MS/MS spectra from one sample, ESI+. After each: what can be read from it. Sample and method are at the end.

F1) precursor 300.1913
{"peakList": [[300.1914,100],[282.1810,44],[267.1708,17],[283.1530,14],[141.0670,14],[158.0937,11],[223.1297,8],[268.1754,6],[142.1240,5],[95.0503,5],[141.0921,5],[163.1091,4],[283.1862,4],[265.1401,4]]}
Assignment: Ion formula probably C14H26N3O4+. A better scan would help confirm this. Retention time: 3.2 min.

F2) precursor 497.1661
{"peakList": [[151.0389,100,"C8H7O3+"],[185.0811,30,"C9H13O4+"],[313.0927,23,"C14H17O8+"],[295.0812,20,"C14H15O7+"],[169.0496,19,"C8H9O4+"],[152.0417,10],[251.1626,6,"C15H23O3+"],[154.0605,6],[495.2550,6],[153.0510,5],[297.1500,5],[170.0551,4],[186.0843,4],[296.0878,3]]}
Assignment: Tentatively COc1cc(C(=O)OCC2OC(Oc3cc(OC)c(OC)c(OC)c3)C(O)C(O)C2O)ccc1O or a related isomer (C23H28O12, [M+H]+). Likely class: Tannins. Retention time: 3.2 min.
Candidates for C23H28O12 [M+H]+, with the chance of each: COc1cc(C(=O)OCC2OC(Oc3cc(OC)c(OC)c(OC)c3)C(O)C(O)C2O)ccc1O: 0.50; other: 0.50

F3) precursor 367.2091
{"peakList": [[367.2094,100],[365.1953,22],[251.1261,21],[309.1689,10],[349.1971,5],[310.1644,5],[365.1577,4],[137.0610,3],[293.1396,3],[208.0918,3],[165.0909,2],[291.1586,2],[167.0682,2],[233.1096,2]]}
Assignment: Ion formula probably C18H32NaO6+. Retention time: 3.2 min.

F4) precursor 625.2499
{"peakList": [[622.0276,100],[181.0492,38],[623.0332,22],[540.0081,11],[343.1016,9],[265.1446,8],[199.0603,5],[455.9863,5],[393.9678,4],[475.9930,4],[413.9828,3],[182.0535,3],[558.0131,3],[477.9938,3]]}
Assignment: Ion formula probably C30H41O14+. Some main peaks are unassigned, so the spectrum may be mixed. Retention time: 3.2 min.

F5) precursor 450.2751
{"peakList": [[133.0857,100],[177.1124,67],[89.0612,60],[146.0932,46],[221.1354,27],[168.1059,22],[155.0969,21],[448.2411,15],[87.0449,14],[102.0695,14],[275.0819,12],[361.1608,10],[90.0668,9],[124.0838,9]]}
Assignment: Ion formula probably C27H36N3O3+. Retention time: 3.2 min.

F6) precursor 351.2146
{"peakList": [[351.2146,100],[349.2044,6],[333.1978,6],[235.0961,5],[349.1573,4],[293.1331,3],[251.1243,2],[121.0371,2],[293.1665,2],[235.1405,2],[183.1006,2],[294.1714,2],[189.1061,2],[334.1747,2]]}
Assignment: Ion formula probably C20H31O5+. A better scan would help confirm this. Retention time: 3.2 min.

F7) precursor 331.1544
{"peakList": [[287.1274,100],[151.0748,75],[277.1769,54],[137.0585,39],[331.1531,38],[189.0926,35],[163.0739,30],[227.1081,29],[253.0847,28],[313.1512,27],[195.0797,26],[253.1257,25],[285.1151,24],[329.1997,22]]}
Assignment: Ion formula C19H23O5+; adduct and structure open. Retention time: 3.2 min.

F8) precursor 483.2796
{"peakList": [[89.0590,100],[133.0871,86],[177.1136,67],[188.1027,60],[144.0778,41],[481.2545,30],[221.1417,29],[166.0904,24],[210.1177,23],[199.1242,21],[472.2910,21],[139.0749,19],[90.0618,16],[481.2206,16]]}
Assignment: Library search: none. No confident formula. Low-mass fragments fit 89.0590 C4H9O2+. Commonly read as 89.0590 (polyethylene glycol unit), though other structures fit. Retention time: 3.2 min.

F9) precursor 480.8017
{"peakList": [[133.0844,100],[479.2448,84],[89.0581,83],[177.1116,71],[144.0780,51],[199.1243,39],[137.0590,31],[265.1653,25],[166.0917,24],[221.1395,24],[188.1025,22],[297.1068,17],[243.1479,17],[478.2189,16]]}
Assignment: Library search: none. No confident formula. Retention time: 3.3 min.

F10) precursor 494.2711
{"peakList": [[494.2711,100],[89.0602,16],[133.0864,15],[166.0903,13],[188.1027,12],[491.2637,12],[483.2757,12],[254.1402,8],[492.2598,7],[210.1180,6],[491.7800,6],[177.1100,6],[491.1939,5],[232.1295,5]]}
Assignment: Ion formula probably C24H41NNaO8+. This ion alone may not settle the call. Retention time: 3.3 min.

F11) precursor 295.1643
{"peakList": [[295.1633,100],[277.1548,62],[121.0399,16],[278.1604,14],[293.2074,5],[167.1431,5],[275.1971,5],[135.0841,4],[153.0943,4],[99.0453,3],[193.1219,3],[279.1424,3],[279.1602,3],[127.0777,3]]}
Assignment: Likely metal adduct ion. Retention time: 3.3 min.

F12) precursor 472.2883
{"peakList": [[133.0860,100,"C6H13O3+"],[177.1123,70,"C8H17O4+"],[89.0597,59,"C4H9O2+"],[155.0994,33],[221.1377,25,"C10H21O5+"],[199.1275,18],[124.0812,15],[168.1062,14],[80.0548,14],[469.2655,14],[102.0672,13],[243.1534,12],[87.0440,12,"C4H7O2+"],[470.2810,11]]}
Assignment: Ion formula probably C24H42NO8+. A better scan would help confirm this. Retention time: 3.3 min.

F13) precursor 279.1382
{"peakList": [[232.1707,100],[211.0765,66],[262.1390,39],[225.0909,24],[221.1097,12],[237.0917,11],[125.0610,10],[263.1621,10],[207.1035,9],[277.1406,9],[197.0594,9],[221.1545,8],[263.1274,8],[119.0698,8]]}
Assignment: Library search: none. No confident formula. Mass differences fit C3H6 to 237.0917. Low-mass fragments fit 119.0698 C5H11O3+. Retention time: 3.3 min.

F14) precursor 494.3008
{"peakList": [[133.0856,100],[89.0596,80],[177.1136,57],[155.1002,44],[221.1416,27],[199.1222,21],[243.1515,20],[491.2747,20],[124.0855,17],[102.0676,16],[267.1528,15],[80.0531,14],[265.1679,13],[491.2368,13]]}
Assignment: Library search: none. No confident formula. Low-mass fragments fit 133.0856 C6H13O3+, 89.0596 C4H9O2+. Commonly read as 133.0856 (polyethylene glycol unit), 89.0596 (polyethylene glycol unit), though other structures fit. Retention time: 3.3 min.

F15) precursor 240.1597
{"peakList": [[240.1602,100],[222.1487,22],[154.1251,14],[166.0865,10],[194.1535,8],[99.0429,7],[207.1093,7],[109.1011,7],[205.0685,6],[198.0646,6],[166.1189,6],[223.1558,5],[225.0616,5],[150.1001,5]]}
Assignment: Ion C13H22NO3+, likely [M+H]+ of C13H21NO3; structure open. Retention time: 3.3 min.

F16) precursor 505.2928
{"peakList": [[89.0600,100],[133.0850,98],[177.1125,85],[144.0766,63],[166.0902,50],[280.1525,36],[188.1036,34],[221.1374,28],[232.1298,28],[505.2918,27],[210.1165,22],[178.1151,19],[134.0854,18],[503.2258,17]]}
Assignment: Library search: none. No confident formula. Low-mass fragments fit 144.0766 C5H10N3O2+, 89.0600 C4H9O2+. Commonly read as 89.0600 (polyethylene glycol unit), though other structures fit. Retention time: 3.3 min.

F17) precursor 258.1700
{"peakList": [[155.1069,100,"C9H15O2+"],[258.1688,59,"precursor"],[240.1608,41],[86.0603,34,"C4H8NO+"],[104.0712,30,"C4H10NO2+"],[156.1111,15],[95.0845,13,"C7H11+"],[137.0973,8],[109.0996,7],[119.0852,7,"C9H11+"],[222.1465,6],[99.0804,6,"C6H11O+"],[87.0442,6,"C4H7O2+"],[241.1601,6]]}
Assignment: Ion formula C13H24NO4+; adduct and structure open. A better scan would help confirm this. Retention time: 3.3 min.

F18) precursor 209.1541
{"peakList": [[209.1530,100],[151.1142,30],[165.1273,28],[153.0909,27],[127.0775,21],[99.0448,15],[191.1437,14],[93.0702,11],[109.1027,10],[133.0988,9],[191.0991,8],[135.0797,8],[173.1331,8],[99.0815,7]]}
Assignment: Ion formula probably C13H21O2+. Retention time: 3.3 min.

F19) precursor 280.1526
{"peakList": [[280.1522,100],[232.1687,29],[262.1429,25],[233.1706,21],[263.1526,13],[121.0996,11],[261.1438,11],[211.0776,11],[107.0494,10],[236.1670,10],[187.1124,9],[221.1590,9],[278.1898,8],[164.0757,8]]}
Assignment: Ion formula probably C13H23NNaO4+. A better scan would help confirm this. Retention time: 3.3 min.

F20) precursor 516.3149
{"peakList": [[133.0865,100,"C6H13O3+"],[89.0596,75,"C4H9O2+"],[177.1120,55,"C8H17O4+"],[221.1380,30,"C10H21O5+"],[155.0991,24],[199.1256,17],[513.2787,15],[243.1500,14],[124.0816,13],[87.0441,12,"C4H7O2+"],[265.1635,12,"C12H25O6+"],[188.1033,11],[117.0929,8],[164.1063,6,"C10H14NO+"]]}
Assignment: Ion formula probably C26H46NO9+. A better scan would help confirm this. Retention time: 3.3 min.

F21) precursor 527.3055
{"peakList": [[133.0862,100,"C6H13O3+"],[177.1118,54,"C8H17O4+"],[89.0590,42,"C4H9O2+"],[181.0521,36],[188.1020,34],[199.1218,32],[144.0778,28],[525.2995,23],[166.0950,21],[221.1382,21,"C10H21O5+"],[210.1151,19],[516.3098,17],[265.1632,16,"C12H25O6+"],[243.1538,14]]}
Assignment: Ion formula probably C24H47O12+. A better scan would help confirm this. Retention time: 3.3 min.

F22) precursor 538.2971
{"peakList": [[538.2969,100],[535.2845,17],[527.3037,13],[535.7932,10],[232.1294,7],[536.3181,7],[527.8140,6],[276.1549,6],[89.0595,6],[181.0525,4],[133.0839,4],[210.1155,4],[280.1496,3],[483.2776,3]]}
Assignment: Ion formula probably C26H45NNaO9+. This ion alone may not settle the call. Retention time: 3.3 min.

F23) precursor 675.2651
{"peakList": [[151.0390,100,"C8H7O3+"],[313.0927,49],[181.0480,22],[152.0419,18],[343.1016,11,"C15H19O9+"],[169.0488,10,"C8H9O4+"],[314.0969,7],[351.2123,7],[199.0617,6],[182.0519,5],[295.0820,5,"C14H15O7+"],[137.0585,5,"C8H9O2+"],[163.0770,4],[327.1476,4]]}
Assignment: Ion formula probably C34H43O14+. A better scan would help confirm this. Retention time: 3.4 min.
Candidates for C34H42O14 [M+H]+, with the chance of each: COc1cc(CC(CO)C(CO)Cc2ccc(OC3OC(COC(=O)c4ccc(O)c(OC)c4)C(O)C(O)C3O)c(OC)c2)ccc1O: 0.15; other: 0.85

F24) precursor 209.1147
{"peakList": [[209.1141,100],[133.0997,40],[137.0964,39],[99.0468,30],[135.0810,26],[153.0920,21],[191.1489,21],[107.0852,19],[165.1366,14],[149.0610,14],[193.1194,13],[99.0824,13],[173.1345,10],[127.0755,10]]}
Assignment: Ion formula probably C10H18NaO3+. A better scan would help confirm this. Retention time: 3.4 min.

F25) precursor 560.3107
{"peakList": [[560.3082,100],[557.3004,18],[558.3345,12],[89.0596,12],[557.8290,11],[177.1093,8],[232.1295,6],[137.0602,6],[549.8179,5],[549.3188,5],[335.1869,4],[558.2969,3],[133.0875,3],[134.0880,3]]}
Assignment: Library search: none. No confident formula. Low-mass fragments fit 137.0602 C8H9O2+, 89.0596 C4H9O2+. Commonly read as 89.0596 (polyethylene glycol unit), though other structures fit. Retention time: 3.4 min.

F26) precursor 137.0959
{"peakList": [[137.0957,100,"precursor"],[119.0858,13,"C9H11+ (loss of H2O)"],[122.0748,13],[81.0340,5,"C5H5O+ (loss of C4H8)"],[109.0942,3]]}
Assignment: Ion C9H13O+, likely [M+H]+ of C9H12O; structure open. Retention time: 3.4 min.
Candidates for C9H12O [M+H]+, with the chance of each: 1-Phenyl-1-propanol, CCC(O)c1ccccc1: 0.34; 3,6,6-trimethylcyclohexa-2,4-dien-1-one, CC1=CC(=O)C(C)(C)C=C1: 0.07; 3,4,4-trimethylcyclohexa-2,5-dien-1-one, CC1=CC(=O)C=CC1(C)C: 0.06; other: 0.53

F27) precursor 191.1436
{"peakList": [[133.1003,100,"C10H13+ (loss of C3H6O)"],[191.1407,34,"precursor"],[149.1312,25,"C11H17+ (loss of C2H2O)"],[109.1018,14,"C8H13+ (loss of C5H6O)"],[107.0861,11,"C8H11+ (loss of C5H8O)"],[175.1467,9],[137.0976,7],[119.0869,6],[115.0423,6],[121.0911,5],[137.1119,5],[123.0829,5],[129.1293,5],[167.0659,4]]}
Assignment: Ion formula probably C13H19O+. Retention time: 3.4 min.
Candidates, with the chance of each: hydroxy-beta-ionone, CC(=O)C=CC1=C(C)CC(O)CC1(C)C as [M+H-H2O]+: 0.13; Megastigmatrienone, C=CC=CC1C(C)=CC(=O)CC1(C)C as [M+H]+: 0.05; 8-methyltricyclo[6.3.1.01,6]dodec-5-en-4-one, CC12CCCC3(CCC(=O)C=C3C1)C2 as [M+H]+: 0.04; other: 0.78

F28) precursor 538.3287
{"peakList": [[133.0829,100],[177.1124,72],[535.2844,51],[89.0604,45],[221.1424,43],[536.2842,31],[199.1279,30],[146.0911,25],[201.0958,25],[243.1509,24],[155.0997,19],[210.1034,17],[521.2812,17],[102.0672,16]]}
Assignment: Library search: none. No confident formula. Retention time: 3.4 min.

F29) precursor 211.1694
{"peakList": [[135.1165,100,"C10H15+ (loss of C3H8O2)"],[109.1018,90,"C8H13+"],[193.1581,85,"C13H21O+ (loss of H2O)"],[175.1477,58,"C13H19+ (loss of 2 H2O)"],[211.1687,55,"precursor"],[95.0848,26,"C7H11+"],[133.1025,26],[151.1493,25],[137.0972,19],[134.1053,19],[151.1128,18],[149.1324,17,"C11H17+ (loss of C2H6O2)"],[138.1008,15],[119.0868,15]]}
Assignment: Ion C13H23O2+, likely [M+H]+ of C13H22O2; structure open. A better scan would help confirm this. Retention time: 3.4 min.
